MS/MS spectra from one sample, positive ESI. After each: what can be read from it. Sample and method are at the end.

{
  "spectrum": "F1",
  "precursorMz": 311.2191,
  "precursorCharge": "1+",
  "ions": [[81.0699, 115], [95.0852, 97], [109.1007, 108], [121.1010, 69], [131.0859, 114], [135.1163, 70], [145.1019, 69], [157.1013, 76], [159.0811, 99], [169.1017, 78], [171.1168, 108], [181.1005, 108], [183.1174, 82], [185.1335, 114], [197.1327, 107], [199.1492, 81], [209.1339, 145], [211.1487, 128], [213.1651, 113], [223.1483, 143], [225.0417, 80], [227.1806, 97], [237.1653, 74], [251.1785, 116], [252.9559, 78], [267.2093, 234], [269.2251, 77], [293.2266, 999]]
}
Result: Reads as siloxane background ion. A better scan would help confirm this. It comes off at 16.3 min. Collision energy 32.

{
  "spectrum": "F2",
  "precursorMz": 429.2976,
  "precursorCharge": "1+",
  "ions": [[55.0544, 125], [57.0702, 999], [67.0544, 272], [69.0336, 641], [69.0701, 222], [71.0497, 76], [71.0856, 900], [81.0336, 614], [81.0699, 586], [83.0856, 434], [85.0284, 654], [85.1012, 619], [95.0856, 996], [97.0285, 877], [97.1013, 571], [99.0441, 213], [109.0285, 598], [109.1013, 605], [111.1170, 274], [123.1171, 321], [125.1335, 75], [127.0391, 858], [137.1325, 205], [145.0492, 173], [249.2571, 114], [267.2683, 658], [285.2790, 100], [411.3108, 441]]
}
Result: Tentative formulas, best first: C25H42NaO4+ (score 0.67, explains 96%). Top candidate: [M+Na]+ of C25H42O4. Under C25H42NaO4+: fragments: 285.2790 C18H37O2+, 267.2683 C18H35O+, 249.2571 C18H33+, 145.0492 C6H9O4+, 137.1325 C10H17+, 127.0391 C6H7O3+, 125.1335 C9H17+, 123.1171 C9H15+, 111.1170 C8H15+, 109.1013 C8H13+, 109.0285 C6H5O2+, 99.0441 C5H7O2+, 97.1013 C7H13+, 97.0285 C5H5O2+, 95.0856 C7H11+, 85.1012 C6H13+, 85.0284 C4H5O2+, 83.0856 C6H11+, 81.0699 C6H9+, 81.0336 C5H5O+, 71.0856 C5H11+, 71.0497 C4H7O+, 69.0701 C5H9+, 69.0336 C4H5O+, 67.0544 C5H7+, 57.0702 C4H9+, 55.0544 C4H7+. The spectrum may be mixed. It comes off at 16.3 min. Collision energy 32.

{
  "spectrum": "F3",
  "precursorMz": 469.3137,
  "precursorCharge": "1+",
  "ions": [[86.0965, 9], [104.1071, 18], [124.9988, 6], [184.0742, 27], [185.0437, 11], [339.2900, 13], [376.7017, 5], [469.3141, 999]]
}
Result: By mass alone: 104.1071 C5H14NO+, 86.0965 C5H12N+. Possible markers: 104.1071 (choline). It comes off at 16.3 min. Collision energy 32.

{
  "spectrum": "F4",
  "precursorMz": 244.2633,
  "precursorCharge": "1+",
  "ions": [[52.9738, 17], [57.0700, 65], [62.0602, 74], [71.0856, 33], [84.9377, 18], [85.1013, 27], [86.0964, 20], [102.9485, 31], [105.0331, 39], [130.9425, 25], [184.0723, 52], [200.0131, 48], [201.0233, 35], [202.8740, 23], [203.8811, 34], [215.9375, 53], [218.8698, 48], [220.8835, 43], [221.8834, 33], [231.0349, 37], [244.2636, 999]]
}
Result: By mass alone: 86.0964 C5H12N+, 85.1013 C6H13+, 71.0856 C5H11+, 62.0602 C2H8NO+, 57.0700 C4H9+. It comes off at 16.3 min. Collision energy 32.

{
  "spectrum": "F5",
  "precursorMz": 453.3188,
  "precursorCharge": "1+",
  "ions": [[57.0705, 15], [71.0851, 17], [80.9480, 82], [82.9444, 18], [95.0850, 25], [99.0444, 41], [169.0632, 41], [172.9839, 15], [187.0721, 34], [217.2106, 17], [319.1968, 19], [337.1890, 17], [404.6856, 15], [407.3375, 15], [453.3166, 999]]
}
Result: Ion formula probably C24H46NaO6+. It comes off at 16.4 min. Collision energy 32.

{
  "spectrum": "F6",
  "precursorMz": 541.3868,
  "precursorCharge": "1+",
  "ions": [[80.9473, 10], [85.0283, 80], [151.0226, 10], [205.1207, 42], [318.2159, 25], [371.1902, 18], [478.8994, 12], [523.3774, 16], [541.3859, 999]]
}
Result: Tentative formulas, best first: C32H54NaO5+ (score 0.32, explains 64%). Neutral losses: H2O to 523.3774. By mass alone: 85.0283 C4H5O2+. It comes off at 16.4 min. Collision energy 32.

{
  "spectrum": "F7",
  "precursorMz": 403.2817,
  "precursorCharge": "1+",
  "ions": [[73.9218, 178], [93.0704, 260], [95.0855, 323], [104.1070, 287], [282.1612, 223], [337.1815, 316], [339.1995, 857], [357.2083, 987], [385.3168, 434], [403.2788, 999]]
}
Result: By mass alone: 104.1070 C5H14NO+, 95.0855 C7H11+, 93.0704 C7H9+. Possible markers: 104.1070 (choline). It comes off at 16.3 min. Collision energy 32.

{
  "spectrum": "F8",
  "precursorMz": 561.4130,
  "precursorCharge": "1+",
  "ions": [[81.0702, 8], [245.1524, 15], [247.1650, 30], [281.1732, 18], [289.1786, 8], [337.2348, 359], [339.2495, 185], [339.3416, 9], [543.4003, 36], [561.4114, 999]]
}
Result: Unknown. It comes off at 16.3 min. Collision energy 32.

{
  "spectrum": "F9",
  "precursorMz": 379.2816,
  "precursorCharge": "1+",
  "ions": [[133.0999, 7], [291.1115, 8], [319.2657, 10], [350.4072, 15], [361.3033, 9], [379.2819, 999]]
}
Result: The ion is C21H40NaO4+. Another ion of the same compound would help confirm this. It comes off at 16.3 min. Collision energy 32.

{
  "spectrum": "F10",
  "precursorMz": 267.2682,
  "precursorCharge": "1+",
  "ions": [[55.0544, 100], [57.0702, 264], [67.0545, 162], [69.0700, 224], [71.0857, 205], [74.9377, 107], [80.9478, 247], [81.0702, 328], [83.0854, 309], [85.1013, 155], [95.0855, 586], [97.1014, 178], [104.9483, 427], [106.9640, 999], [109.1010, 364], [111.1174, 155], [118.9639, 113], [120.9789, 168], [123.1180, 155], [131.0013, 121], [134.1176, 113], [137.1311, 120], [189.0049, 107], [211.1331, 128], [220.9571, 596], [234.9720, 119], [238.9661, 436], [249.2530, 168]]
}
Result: By mass alone: 111.1174 C8H15+, 109.1010 C8H13+, 97.1014 C7H13+, 95.0855 C7H11+, 85.1013 C6H13+, 83.0854 C6H11+, 81.0702 C6H9+, 71.0857 C5H11+, 69.0700 C5H9+, 67.0545 C5H7+, 57.0702 C4H9+, 55.0544 C4H7+. The spectrum may be mixed. It comes off at 16.4 min. Collision energy 32.

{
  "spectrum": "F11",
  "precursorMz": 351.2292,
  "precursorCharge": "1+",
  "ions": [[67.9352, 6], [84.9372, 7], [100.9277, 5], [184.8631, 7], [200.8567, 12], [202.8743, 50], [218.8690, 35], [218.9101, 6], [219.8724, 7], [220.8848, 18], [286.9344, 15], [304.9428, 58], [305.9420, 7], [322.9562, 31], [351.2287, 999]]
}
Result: The ion is C22H32NaO2+. Another ion of the same compound would help confirm this. It comes off at 16.3 min. Collision energy 32.

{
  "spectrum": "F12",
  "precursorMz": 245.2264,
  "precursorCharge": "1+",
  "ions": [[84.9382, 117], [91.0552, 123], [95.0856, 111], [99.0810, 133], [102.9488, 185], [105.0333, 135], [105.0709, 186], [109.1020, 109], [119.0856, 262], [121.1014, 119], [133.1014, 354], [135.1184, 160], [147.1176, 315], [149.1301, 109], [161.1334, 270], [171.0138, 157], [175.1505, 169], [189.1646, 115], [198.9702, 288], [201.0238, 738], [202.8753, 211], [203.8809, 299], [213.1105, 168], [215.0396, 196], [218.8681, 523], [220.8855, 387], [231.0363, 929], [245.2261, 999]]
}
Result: The ion is C18H29+. Another ion of the same compound would help confirm this. The spectrum may be mixed. It comes off at 16.4 min. Collision energy 32.

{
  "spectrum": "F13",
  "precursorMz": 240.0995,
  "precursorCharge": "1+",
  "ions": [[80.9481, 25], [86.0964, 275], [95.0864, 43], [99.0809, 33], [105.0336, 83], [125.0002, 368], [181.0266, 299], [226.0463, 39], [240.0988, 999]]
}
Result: Tentative formulas, best first: C13H15NNaO2+ (score 0.10, explains 79%). Neutral losses: C3H9N to 181.0266. By mass alone: 99.0809 C6H11O+, 86.0964 C5H12N+. Possible markers: 86.0964 (leucine or isoleucine immonium). It comes off at 16.3 min. Collision energy 32.

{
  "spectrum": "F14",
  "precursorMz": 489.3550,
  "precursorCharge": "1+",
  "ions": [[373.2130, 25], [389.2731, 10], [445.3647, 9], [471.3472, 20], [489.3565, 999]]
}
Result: Ion formula probably C28H50NaO5+. A better scan would help confirm this. It comes off at 16.3 min. Collision energy 32.

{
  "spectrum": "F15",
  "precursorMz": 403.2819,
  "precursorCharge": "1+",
  "ions": [[57.0702, 162, "C4H9+"], [59.9443, 134], [67.0541, 213, "C5H7+"], [69.0704, 251, "C5H9+"], [81.0701, 426, "C6H9+"], [93.0702, 264, "C7H9+"], [95.0856, 419, "C7H11+"], [107.0846, 244, "C8H11+"], [109.1009, 229, "C8H13+"], [121.1015, 356, "C9H13+"], [129.0177, 254, "C5H5O4+"], [135.1169, 234, "C10H15+"], [145.1015, 259, "C11H13+"], [147.1177, 237, "C11H15+"], [149.1324, 291, "C11H17+"], [151.9636, 130], [185.0801, 212, "C9H13O4+"], [201.1642, 163, "C15H21+"], [371.1936, 320], [375.2450, 261], [385.3123, 999]]
}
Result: Ion formula probably C23H40NaO4+. Another ion of the same compound would help confirm this. It comes off at 16.3 min. Collision energy 32.

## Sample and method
Species: Homo sapiens
Mass spectrometer: Thermo Q Exactive HF-X Orbitrap
Material: NIST SRM 1950 blood plasma
Run type: standard
Sample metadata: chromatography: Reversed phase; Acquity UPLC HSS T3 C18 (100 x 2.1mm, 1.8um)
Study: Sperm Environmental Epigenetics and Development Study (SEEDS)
